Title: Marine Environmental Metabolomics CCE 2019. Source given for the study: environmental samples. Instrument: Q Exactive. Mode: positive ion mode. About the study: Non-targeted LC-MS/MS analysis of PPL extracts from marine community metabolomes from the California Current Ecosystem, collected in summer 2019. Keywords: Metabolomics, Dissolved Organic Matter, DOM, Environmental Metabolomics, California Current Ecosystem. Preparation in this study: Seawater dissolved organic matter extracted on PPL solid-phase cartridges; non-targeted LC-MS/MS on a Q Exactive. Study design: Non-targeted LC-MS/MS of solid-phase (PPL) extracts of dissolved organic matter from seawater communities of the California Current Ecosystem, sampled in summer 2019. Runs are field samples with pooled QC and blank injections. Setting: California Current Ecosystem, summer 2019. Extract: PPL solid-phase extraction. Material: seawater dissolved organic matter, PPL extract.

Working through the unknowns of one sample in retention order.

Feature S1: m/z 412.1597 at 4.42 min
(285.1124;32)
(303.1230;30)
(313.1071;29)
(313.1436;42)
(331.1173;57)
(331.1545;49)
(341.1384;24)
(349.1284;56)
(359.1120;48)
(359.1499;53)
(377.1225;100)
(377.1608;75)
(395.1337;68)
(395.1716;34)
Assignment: Ion C19H26NO9+, likely [M+NH4]+ of C19H22O9; structure open.

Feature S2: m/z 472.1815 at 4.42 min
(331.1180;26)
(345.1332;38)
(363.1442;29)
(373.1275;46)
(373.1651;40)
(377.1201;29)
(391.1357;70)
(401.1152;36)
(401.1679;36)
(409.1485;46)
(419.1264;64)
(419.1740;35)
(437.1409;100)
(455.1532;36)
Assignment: Ion formula C21H30NO11+; adduct and structure open.

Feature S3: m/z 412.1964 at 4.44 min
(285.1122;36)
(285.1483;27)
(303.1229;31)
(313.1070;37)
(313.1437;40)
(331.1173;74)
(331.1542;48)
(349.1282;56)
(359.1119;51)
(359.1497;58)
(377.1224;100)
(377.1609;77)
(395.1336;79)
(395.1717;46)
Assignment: Ion C20H30NO8+, likely [M+NH4]+ of C20H26O8; structure open. (p = 0.95).
Peaks: 395.1717: C20H27O8+; 377.1609: C20H25O7+; 359.1497: C20H23O6+; 349.1282: C18H21O7+; 331.1542: C19H23O5+; 313.1437: C19H21O4+; 313.1070: C18H17O5+; 303.1229: C17H19O5+; 285.1122: C17H17O4+

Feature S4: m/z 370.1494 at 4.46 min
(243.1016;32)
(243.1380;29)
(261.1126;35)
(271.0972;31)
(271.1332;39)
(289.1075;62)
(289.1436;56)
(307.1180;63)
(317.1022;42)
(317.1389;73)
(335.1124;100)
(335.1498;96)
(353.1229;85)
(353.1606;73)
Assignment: Ion C17H24NO8+, likely [M+NH4]+ of C17H20O8; structure open. (p = 0.88).
Peaks: 353.1229: C17H21O8+; 335.1124: C17H19O7+; 317.1022: C17H17O6+; 307.1180: C16H19O6+; 289.1075: C16H17O5+; 271.0972: C16H15O4+; 261.1126: C15H17O4+; 243.1380: C16H19O2+; 243.1016: C15H15O3+

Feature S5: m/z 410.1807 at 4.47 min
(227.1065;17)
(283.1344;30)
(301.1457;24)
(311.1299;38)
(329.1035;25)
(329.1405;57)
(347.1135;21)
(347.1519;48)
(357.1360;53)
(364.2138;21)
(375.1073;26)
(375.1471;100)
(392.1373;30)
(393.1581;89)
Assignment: Ion C20H28NO8+, likely [M+NH4]+ of C20H24O8; structure open.

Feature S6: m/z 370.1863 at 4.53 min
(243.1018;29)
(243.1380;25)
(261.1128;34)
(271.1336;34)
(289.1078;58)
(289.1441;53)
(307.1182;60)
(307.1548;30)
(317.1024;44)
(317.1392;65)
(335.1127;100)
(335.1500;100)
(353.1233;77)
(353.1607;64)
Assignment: Ion C18H28NO7+, likely [M+NH4]+ of C18H24O7; structure open. (p = 0.99).
Peaks: 353.1607: C18H25O7+; 335.1500: C18H23O6+; 317.1392: C18H21O5+; 307.1548: C17H23O5+; 307.1182: C16H19O6+; 289.1441: C17H21O4+; 289.1078: C16H17O5+; 271.1336: C17H19O3+; 261.1128: C15H17O4+; 243.1380: C16H19O2+; 243.1018: C15H15O3+

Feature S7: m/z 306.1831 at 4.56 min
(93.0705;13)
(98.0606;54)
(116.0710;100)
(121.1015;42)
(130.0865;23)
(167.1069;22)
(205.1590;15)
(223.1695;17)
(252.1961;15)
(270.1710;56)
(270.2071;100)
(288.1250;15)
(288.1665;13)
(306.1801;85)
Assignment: Precursor loses HCl to 270.2071. Low-mass fragments fit 130.0865 C6H12NO2+, 116.0710 C5H10NO2+, 98.0606 C5H8NO+, 93.0705 C7H9+.

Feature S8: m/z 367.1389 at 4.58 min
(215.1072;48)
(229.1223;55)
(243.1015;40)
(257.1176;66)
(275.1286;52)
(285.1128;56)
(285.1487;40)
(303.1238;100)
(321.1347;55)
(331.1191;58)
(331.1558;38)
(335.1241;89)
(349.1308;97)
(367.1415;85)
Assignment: Precursor loses 2 H2O to 331.1191, CH2O2 to 321.1347, CH2O2 + H2O to 303.1238.

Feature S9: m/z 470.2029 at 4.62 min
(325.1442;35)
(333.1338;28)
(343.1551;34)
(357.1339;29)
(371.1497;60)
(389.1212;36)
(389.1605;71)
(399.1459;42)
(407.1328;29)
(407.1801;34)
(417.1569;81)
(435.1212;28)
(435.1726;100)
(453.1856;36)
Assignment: Ion formula C22H32NO10+; adduct and structure open. (p = 0.99).
Peaks: 417.1569: C22H25O8+; 407.1801: C17H29NO10+•; 399.1459: C22H23O7+; 389.1605: C21H25O7+; 371.1497: C21H23O6+; 357.1339: C20H21O6+; 343.1551: C20H23O5+; 333.1338: C18H21O6+; 325.1442: C20H21O4+

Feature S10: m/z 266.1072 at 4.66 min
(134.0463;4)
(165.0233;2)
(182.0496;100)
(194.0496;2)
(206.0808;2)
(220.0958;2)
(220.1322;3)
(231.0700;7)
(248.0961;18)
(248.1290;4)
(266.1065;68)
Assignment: [M+H]+ of C11H15N5OS, probably CSc1nc(NCC=C(C)CO)c2[nH]cnc2n1. (p = 0.79).
Structure candidates for C11H15N5OS [M+H]+, most likely first: CSc1nc(NCC=C(C)CO)c2[nH]cnc2n1 (0.79); not listed (0.21)
Peaks: 266.1065: C11H16N5OS+ precursor; 231.0700: C11H11N4S+; 182.0496: C6H8N5S+ (*Nc1nc(SC)nc2nc[nH]c12)

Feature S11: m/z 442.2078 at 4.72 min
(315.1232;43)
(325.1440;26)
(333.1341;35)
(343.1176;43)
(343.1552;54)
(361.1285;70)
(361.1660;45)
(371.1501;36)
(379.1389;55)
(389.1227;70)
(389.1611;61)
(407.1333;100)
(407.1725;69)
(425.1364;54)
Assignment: Ion C21H32NO9+, likely [M+NH4]+ of C21H28O9; structure open. (p = 0.92).
Peaks: 407.1725: C21H27O8+; 389.1611: C21H25O7+; 379.1389: C19H23O8+; 371.1501: C21H23O6+; 361.1660: C20H25O6+; 361.1285: C19H21O7+; 343.1552: C20H23O5+; 343.1176: C19H19O6+; 333.1341: C18H21O6+; 325.1440: C20H21O4+; 315.1232: C18H19O5+

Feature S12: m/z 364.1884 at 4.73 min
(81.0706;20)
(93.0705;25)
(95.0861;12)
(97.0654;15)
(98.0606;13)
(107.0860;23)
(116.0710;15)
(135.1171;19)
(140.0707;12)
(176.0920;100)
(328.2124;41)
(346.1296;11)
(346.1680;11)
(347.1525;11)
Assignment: Precursor loses HCl to 328.2124. Low-mass fragments fit 140.0707 C7H10NO2+, 135.1171 C10H15+, 116.0710 C5H10NO2+, 107.0860 C8H11+, 98.0606 C5H8NO+, 97.0654 C6H9O+, 95.0861 C7H11+, 93.0705 C7H9+, 81.0706 C6H9+.

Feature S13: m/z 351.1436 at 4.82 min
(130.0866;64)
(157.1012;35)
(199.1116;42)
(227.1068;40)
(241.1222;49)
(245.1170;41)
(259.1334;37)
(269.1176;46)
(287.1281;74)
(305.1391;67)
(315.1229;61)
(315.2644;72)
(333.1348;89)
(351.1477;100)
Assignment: Precursor loses H2O to 333.1348, 2 H2O to 315.1229, CH2O2 to 305.1391, CH2O2 + H2O to 287.1281. Low-mass fragments fit 157.1012 C12H13+, 130.0866 C6H12NO2+.

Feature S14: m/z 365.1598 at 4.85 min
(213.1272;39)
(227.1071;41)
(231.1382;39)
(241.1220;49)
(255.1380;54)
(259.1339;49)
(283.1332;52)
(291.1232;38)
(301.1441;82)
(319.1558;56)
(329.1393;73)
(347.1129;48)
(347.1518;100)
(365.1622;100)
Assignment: Ion C19H25O7+, likely [M+H]+ of C19H24O7; structure open. (p = 0.89).
Peaks: 365.1622: C19H25O7+ precursor; 329.1393: C19H21O5+; 319.1558: C18H23O5+; 301.1441: C18H21O4+; 291.1232: C16H19O5+; 283.1332: C18H19O3+; 259.1339: C16H19O3+; 255.1380: C17H19O2+; 231.1382: C15H19O2+; 227.1071: C15H15O2+; 213.1272: C15H17O+

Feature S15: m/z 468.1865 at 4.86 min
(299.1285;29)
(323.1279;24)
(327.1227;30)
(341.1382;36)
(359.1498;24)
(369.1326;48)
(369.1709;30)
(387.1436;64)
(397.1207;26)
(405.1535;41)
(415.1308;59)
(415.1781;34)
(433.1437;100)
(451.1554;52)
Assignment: Ion C22H30NO10+, likely [M+NH4]+ of C22H26O10; structure open.

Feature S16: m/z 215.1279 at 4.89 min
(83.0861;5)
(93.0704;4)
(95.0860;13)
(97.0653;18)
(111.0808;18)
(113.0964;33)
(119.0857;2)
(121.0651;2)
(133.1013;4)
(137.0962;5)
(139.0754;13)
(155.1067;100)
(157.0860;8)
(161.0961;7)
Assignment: Tentatively 8,10-dioxoundecanoic acid, CC(=O)CC(=O)CCCCCCC(=O)O (C11H18O4, [M+H]+). (p = 0.60).
Structure candidates for C11H18O4 [M+H]+, most likely first: 8,10-dioxoundecanoic acid, CC(=O)CC(=O)CCCCCCC(=O)O (0.60); 6,8-dioxononyl acetate, CC(=O)CC(=O)CCCCCOC(C)=O (0.03); not listed (0.37)
Peaks: 161.0961: C11H13O+; 157.0860: C8H13O3+; 155.1067: C9H15O2+; 139.0754: C8H11O2+; 137.0962: C9H13O+; 113.0964: C7H13O+; 111.0808: C7H11O+; 97.0653: C6H9O+; 95.0860: C7H11+; 83.0861: C6H11+

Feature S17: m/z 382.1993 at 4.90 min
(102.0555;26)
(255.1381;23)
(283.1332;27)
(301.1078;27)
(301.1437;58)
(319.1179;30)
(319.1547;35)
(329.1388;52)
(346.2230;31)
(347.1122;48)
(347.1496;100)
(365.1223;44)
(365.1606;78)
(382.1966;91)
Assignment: Likely metal adduct ion. (p = 0.63)

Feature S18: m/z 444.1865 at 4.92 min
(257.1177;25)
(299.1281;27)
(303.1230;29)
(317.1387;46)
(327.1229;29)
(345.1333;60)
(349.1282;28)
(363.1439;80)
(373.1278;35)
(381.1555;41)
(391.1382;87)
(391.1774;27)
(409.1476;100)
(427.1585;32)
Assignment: Ion C20H30NO10+, likely [M+NH4]+ of C20H26O10; structure open. (p = 0.97).
Peaks: 381.1555: C19H25O8+; 363.1439: C19H23O7+; 349.1282: C18H21O7+; 345.1333: C19H21O6+; 327.1229: C19H19O5+; 317.1387: C18H21O5+; 303.1230: C17H19O5+; 299.1281: C18H19O4+

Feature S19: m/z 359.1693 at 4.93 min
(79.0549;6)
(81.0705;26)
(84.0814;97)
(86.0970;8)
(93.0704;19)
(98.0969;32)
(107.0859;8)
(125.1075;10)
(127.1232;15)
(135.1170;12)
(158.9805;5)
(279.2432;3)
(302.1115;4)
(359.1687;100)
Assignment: Low-mass fragments fit 135.1170 C10H15+, 127.1232 C7H15N2+, 125.1075 C7H13N2+, 107.0859 C8H11+, 98.0969 C6H12N+, 93.0704 C7H9+, 86.0970 C5H12N+, 84.0814 C5H10N+, 81.0705 C6H9+, 79.0549 C6H7+. Commonly read as 84.0814 (lysine or pipecolate immonium), though other structures fit.

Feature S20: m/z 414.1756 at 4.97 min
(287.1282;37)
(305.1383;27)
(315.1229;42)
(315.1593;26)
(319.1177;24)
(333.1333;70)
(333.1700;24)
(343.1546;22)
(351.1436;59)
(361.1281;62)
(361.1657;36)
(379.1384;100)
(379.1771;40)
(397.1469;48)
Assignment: Ion C19H28NO9+, likely [M+NH4]+ of C19H24O9; structure open. (p = 0.98).
Peaks: 361.1281: C19H21O7+; 351.1436: C18H23O7+; 333.1333: C18H21O6+; 319.1177: C17H19O6+; 315.1229: C18H19O5+; 305.1383: C17H21O5+; 287.1282: C17H19O4+

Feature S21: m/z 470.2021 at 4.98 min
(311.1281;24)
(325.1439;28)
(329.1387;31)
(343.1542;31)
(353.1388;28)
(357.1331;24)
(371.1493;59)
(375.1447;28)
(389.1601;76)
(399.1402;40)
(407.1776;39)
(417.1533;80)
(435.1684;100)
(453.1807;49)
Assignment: Ion C22H32NO10+, likely [M+NH4]+ of C22H28O10; structure open. (p = 0.94).
Peaks: 389.1601: C21H25O7+; 375.1447: C20H23O7+; 371.1493: C21H23O6+; 357.1331: C20H21O6+; 353.1388: C21H21O5+; 343.1542: C20H23O5+; 329.1387: C19H21O5+; 325.1439: C20H21O4+; 311.1281: C19H19O4+

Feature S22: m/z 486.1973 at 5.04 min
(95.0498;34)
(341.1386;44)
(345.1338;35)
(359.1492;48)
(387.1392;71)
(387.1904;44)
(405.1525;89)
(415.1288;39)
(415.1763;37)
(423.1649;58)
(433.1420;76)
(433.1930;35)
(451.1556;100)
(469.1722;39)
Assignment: Ion formula C22H32NO11+; adduct and structure open. (p = 1.00).
Peaks: 469.1722: C22H29O11+; 423.1649: C21H27O9+; 387.1904: C18H29NO8+•; 359.1492: C20H23O6+; 345.1338: C19H21O6+; 341.1386: C20H21O5+; 95.0498: C6H7O+

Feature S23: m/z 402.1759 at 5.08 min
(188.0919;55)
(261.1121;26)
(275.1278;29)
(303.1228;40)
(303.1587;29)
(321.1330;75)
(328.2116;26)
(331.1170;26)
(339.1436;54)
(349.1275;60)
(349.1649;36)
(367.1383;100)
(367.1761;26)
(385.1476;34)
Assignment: Ion formula C18H28NO9+; adduct and structure open.

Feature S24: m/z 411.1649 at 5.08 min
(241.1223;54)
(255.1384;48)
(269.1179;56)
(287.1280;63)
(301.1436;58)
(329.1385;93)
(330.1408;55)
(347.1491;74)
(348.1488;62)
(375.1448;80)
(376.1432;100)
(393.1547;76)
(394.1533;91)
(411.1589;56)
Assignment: Ion formula C20H27O9+; adduct and structure open. (p = 1.00).
Peaks: 393.1547: C20H25O8+; 375.1448: C20H23O7+; 347.1491: C19H23O6+; 329.1385: C19H21O5+; 301.1436: C18H21O4+; 287.1280: C17H19O4+; 269.1179: C17H17O3+; 255.1384: C17H19O2+; 241.1223: C16H17O2+

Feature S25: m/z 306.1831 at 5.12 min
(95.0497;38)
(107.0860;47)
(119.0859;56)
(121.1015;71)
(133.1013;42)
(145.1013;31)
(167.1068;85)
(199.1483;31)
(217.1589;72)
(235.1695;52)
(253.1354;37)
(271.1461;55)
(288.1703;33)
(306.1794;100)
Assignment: Precursor loses H2O + NH3 to 271.1461. Low-mass fragments fit 145.1013 C11H13+, 119.0859 C9H11+, 107.0860 C8H11+, 95.0497 C6H7O+.

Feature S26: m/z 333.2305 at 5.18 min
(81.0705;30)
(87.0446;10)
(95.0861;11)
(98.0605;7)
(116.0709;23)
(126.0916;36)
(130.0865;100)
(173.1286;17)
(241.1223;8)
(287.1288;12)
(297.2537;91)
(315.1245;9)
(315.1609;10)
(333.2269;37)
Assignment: Ion formula probably C18H34KN2O+. Another ion of the same compound would help confirm this. Much of the strong signal is not assigned to this ion.

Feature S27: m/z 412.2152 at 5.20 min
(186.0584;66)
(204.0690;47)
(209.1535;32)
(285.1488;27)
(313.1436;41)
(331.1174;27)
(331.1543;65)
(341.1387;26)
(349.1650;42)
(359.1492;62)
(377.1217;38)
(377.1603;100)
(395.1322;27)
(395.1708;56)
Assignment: Unknown.

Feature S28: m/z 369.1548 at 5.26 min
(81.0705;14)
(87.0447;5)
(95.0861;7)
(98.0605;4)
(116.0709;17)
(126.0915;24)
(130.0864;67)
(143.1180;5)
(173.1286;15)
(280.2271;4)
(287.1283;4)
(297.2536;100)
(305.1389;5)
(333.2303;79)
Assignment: Ion formula probably C18H25O8+. A better scan would help confirm this. Much of the strong signal is not assigned to this ion.

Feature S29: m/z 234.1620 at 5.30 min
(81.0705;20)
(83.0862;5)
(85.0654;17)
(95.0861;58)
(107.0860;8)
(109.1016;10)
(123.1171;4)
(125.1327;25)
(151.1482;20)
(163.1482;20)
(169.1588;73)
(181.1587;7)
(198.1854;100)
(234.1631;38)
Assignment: Precursor loses HCl to 198.1854. Low-mass fragments fit 169.1588 C11H21O+, 163.1482 C12H19+, 151.1482 C11H19+, 125.1327 C9H17+, 109.1016 C8H13+, 107.0860 C8H11+, 95.0861 C7H11+, 85.0654 C5H9O+, 83.0862 C6H11+, 81.0705 C6H9+.
